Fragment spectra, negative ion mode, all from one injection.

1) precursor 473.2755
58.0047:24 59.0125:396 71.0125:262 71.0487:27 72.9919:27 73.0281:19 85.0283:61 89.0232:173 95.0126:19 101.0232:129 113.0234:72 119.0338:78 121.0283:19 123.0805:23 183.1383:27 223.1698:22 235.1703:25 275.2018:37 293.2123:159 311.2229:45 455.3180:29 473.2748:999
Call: Precursor loses C6H10O5 to 311.2229, C6H12O6 to 293.2123. No confident formula. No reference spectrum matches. CE 27.5.

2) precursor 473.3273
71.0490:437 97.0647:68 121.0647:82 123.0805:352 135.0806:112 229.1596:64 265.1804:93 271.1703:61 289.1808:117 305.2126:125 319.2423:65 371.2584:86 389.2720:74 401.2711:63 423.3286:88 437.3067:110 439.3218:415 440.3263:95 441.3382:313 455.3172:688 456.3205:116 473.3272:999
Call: Ion formula C29H45O5-; adduct and structure open. CE 27.5.

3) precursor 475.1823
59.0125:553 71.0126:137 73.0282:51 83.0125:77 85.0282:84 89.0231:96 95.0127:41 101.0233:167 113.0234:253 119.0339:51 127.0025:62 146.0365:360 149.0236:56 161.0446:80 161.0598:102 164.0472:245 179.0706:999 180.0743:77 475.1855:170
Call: Formula candidates: C22H27N4O8- 0.14. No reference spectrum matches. CE 27.5.

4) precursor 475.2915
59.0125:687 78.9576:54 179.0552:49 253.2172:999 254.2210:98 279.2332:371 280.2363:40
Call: Formula candidates: C25H39N4O5- 0.09. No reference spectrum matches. CE 27.5.

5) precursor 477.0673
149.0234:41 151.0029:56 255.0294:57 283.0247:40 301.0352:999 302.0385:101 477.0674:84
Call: Precursor loses C6H8O6 to 301.0352. No confident formula. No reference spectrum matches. CE 27.5.

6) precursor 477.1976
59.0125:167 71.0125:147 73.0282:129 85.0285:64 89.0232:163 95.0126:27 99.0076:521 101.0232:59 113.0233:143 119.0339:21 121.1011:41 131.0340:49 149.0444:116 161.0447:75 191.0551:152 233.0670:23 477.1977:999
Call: Tentative composition C21H33O12-. The call may need more than this one scan. CE 27.5.

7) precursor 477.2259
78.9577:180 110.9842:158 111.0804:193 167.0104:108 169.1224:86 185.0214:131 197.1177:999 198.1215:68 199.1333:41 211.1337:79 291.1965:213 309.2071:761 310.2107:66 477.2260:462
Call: No confident formula. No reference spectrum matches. CE 27.5.

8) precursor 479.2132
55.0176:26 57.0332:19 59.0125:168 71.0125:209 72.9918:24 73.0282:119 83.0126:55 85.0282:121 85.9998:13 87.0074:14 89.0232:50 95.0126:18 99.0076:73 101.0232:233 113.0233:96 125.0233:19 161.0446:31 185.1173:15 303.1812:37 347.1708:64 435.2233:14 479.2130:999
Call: Precursor loses C5H8O4 to 347.1708, C6H8O6 to 303.1812. No confident formula. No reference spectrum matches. CE 27.5.

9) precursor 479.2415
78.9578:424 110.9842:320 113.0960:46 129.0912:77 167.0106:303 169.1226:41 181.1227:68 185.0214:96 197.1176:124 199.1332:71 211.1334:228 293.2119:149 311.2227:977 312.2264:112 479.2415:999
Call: Tentative composition C22H40O9P-. Confidence 0.73. CE 27.5.
Annotated peaks: 479.2415 C22H40O9P- (precursor); 311.2227 C18H31O4-; 293.2119 C18H29O3-; 211.1334 C12H19O3-; 199.1332 C11H19O3-; 197.1176 C11H17O3-; 185.0214 C4H10O6P-; 181.1227 C11H17O2-; 169.1226 C10H17O2-; 167.0106 C4H8O5P-

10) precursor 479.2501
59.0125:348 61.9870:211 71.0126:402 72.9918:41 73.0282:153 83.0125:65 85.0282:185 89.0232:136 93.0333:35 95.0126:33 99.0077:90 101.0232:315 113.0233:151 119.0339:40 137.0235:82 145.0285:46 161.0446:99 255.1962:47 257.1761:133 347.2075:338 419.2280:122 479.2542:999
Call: Precursor loses C5H8O4 to 347.2075. Formula candidates: C23H35N4O7- 0.32. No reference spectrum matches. CE 27.5.

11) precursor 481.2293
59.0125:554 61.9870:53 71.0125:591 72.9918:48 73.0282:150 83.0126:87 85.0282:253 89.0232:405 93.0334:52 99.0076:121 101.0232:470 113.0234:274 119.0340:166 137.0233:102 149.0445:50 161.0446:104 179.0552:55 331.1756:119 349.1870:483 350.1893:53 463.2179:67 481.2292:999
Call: Precursor loses C5H8O4 to 349.1870. Formula candidates: C22H33N4O8- 0.32. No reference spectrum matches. CE 27.5.

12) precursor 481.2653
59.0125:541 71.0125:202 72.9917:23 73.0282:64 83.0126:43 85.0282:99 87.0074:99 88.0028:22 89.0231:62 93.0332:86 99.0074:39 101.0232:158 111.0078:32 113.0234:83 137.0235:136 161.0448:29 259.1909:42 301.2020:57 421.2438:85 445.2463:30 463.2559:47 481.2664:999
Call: Precursor loses C6H12O6 to 301.2020. Formula candidates: C23H37N4O7- 0.19. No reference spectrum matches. CE 27.5.

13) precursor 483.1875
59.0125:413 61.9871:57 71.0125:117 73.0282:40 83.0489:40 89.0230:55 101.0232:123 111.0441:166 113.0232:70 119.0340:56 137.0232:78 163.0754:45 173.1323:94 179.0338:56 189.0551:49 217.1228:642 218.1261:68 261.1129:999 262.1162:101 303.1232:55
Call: Ion C23H31O11-, likely [M+CH3COO]- of C21H28O9; structure open. Class: Prenol lipids. Confidence 0.83. CE 27.5.
Annotated peaks: 303.1232 C17H19O5-; 261.1129 C15H17O4-; 217.1228 C14H17O2-; 189.0551 C11H9O3-

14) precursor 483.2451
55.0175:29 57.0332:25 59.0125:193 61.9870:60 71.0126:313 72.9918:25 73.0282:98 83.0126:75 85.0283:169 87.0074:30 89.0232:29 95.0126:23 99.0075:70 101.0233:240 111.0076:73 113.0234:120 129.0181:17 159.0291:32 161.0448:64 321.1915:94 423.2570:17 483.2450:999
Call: Formula candidates: C22H35N4O8- 0.14. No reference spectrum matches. CE 27.5.

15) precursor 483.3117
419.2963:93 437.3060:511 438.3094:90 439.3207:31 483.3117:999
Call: Tentative composition C30H43O5-. Confidence 0.78. CE 27.5.
Annotated peaks: 483.3117 C30H43O5- (precursor); 439.3207 C29H43O3-; 437.3060 C29H41O3-; 419.2963 C29H39O2-

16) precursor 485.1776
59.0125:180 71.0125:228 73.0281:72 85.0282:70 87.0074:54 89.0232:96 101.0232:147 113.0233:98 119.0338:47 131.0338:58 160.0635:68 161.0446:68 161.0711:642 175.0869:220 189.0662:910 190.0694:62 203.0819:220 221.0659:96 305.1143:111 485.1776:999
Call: Precursor loses C6H12O6 to 305.1143. Small ions: 160.0635 C7H6N5-. No confident formula. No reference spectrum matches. CE 27.5.

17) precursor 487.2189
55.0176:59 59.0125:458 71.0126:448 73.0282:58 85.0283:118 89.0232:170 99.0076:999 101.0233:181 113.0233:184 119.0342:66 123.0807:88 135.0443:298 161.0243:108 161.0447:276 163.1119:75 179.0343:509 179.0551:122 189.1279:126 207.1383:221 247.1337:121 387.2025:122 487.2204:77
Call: Formula candidates: C24H31N4O7- 0.35. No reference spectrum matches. CE 27.5.

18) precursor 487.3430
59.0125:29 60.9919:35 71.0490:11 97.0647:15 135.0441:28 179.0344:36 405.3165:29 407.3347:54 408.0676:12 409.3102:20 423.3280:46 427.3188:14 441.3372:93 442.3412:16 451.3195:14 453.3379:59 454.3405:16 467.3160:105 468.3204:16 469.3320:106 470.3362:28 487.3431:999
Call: Ion formula C30H47O5-; adduct and structure open. CE 27.5.

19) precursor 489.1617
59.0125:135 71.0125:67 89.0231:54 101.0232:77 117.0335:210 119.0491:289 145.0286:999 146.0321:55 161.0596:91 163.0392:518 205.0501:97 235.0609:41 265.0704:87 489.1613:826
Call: Formula candidates: C22H25N4O9- 0.12. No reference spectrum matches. CE 27.5.

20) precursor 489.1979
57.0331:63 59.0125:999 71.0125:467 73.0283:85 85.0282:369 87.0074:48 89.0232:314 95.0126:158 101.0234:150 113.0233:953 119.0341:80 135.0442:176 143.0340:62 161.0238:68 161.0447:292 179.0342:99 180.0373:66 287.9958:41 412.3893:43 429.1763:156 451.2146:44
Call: Formula candidates: C23H29N4O8- 0.11. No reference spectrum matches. CE 27.5.

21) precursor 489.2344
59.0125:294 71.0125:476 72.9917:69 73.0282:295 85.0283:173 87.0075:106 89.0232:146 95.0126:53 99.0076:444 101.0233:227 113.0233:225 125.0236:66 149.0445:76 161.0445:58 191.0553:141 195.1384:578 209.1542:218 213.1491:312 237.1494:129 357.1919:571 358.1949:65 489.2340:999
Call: Ion formula C23H37O11-; adduct and structure open. CE 27.5.

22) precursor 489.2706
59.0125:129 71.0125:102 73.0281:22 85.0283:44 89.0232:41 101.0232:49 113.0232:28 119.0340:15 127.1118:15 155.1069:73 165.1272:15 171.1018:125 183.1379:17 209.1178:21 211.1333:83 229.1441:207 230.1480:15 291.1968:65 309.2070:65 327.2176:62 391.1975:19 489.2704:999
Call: Precursor loses C6H10O5 to 327.2176, C6H12O6 to 309.2070. No confident formula. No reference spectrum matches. CE 27.5.

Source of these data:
Species named by the depositors: Catalpa ovata
MS platform: Q Exactive
Study: Reference metabolome of Catalpa ovata, several tissues, redundant spectra removed
